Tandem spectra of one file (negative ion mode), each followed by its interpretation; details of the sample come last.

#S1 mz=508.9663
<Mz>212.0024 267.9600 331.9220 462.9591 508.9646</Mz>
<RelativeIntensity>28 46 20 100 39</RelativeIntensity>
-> Likely inorganic or metal-containing ion. (p = 0.80). Collision energy 15.

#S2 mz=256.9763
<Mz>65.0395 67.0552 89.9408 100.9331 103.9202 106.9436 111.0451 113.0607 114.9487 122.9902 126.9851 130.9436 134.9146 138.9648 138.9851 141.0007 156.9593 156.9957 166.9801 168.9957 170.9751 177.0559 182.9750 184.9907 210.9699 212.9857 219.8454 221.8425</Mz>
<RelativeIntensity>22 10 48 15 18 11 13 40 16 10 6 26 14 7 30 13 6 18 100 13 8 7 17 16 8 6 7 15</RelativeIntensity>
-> Precursor loses C2H2O3 to 182.9750. Tentative composition C7H6NaO7S-. Another ion of the same compound would help confirm this. (p = 0.73). Collision energy 40.

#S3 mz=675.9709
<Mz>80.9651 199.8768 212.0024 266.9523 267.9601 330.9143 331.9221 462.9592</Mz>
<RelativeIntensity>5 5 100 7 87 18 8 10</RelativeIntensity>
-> Likely inorganic or metal-containing ion. (p = 0.80). Collision energy 30.

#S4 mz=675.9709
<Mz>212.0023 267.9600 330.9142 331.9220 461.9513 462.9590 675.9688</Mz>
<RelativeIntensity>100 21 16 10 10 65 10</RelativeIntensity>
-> Likely inorganic or metal-containing ion. (p = 0.80). Collision energy 20.

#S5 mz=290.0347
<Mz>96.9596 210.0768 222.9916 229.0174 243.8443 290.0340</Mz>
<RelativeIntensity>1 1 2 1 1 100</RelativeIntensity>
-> Precursor loses SO3 to 210.0768. Tentative composition C10H12NO7S-. (p = 0.64). Collision energy 10.
Chance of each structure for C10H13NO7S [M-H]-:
- a-Methyldopa mono-O-sulfate, CC(N)(Cc1ccc(O)c(OS(=O)(=O)O)c1)C(=O)O, p=0.26
- 2-amino-3-(3-methoxy-4-sulfooxyphenyl)propanoic acid, COc1cc(CC(N)C(=O)O)ccc1OS(=O)(=O)O, p=0.04
- not listed, p=0.70

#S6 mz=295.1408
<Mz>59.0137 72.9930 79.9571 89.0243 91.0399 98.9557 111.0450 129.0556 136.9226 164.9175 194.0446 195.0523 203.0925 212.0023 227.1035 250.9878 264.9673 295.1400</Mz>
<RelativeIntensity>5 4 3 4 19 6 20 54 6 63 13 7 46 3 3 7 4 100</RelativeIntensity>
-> Tentative composition C12H23O8-. A better scan would help confirm this. (p = 0.89). Collision energy 25.

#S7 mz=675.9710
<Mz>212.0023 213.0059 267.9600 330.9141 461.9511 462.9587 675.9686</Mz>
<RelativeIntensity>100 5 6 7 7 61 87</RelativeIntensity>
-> Likely inorganic or metal-containing ion. (p = 0.80). Collision energy 15.

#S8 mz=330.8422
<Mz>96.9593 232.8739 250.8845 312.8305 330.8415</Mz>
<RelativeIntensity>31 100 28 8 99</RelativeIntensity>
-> Likely inorganic or metal-containing ion. (p = 0.80). Collision energy 25.

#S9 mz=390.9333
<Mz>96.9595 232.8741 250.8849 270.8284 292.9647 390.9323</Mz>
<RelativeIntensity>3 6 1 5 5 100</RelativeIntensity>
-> Likely inorganic or metal-containing ion. (p = 0.80). Collision energy 10.

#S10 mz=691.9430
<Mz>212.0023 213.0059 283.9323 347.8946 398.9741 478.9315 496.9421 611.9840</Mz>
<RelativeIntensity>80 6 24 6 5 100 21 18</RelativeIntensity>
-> Likely inorganic or metal-containing ion. (p = 0.80). Collision energy 15.

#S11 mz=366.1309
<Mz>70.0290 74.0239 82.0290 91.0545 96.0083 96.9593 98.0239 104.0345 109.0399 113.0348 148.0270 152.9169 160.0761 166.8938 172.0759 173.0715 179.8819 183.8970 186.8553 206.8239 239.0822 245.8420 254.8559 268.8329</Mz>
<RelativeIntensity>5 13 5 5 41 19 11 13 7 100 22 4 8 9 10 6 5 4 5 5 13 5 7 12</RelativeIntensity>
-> Tentative composition C16H20N3O7-. A better scan would help confirm this. (p = 0.77). Collision energy 50.
Chance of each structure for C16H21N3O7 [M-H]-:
- Asp-Phe-Ser, NC(CC(=O)O)C(=O)NC(Cc1ccccc1)C(=O)NC(CO)C(=O)O, p=0.09
- Asp-Tyr-Ala, CC(NC(=O)C(Cc1ccc(O)cc1)NC(=O)C(N)CC(=O)O)C(=O)O, p=0.08
- Asp-Ala-Tyr, CC(NC(=O)C(N)CC(=O)O)C(=O)NC(Cc1ccc(O)cc1)C(=O)O, p=0.04
- not listed, p=0.79

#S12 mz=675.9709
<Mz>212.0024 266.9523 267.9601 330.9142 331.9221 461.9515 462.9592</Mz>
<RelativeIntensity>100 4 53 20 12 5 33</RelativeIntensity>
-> Likely inorganic or metal-containing ion. (p = 0.80). Collision energy 25.

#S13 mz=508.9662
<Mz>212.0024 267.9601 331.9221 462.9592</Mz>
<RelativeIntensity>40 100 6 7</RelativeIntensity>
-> Likely inorganic or metal-containing ion. (p = 0.80). Collision energy 25.

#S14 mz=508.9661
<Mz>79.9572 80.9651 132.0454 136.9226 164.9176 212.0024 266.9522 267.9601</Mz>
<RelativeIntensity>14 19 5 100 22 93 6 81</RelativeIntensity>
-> Likely inorganic or metal-containing ion. (p = 0.80). Collision energy 40.

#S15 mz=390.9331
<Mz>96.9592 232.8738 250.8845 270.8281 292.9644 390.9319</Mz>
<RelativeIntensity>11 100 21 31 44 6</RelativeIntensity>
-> Likely inorganic or metal-containing ion. (p = 0.80). Collision energy 25.

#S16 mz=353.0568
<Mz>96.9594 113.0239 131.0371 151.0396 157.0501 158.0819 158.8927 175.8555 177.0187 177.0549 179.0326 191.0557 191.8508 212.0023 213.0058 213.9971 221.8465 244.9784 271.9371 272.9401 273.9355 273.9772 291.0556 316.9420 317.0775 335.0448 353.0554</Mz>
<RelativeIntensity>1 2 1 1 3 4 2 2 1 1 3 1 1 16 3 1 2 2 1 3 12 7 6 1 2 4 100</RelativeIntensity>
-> Precursor loses H2O to 335.0448, HCl to 317.0775. No confident formula. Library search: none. Collision energy 20.

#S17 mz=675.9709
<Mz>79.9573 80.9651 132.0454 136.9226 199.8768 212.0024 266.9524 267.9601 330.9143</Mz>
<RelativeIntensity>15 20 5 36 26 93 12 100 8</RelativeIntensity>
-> Likely inorganic or metal-containing ion. (p = 0.80). Collision energy 40.

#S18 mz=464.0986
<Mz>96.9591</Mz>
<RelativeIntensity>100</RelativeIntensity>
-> Tentative formulas, best first: C25H19FNO5S-, score 0.10. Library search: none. Collision energy 30.

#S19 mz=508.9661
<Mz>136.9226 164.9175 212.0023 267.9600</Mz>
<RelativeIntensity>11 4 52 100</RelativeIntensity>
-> Likely inorganic or metal-containing ion. (p = 0.80). Collision energy 30.

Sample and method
Source given for the study: Homo sapiens
Study: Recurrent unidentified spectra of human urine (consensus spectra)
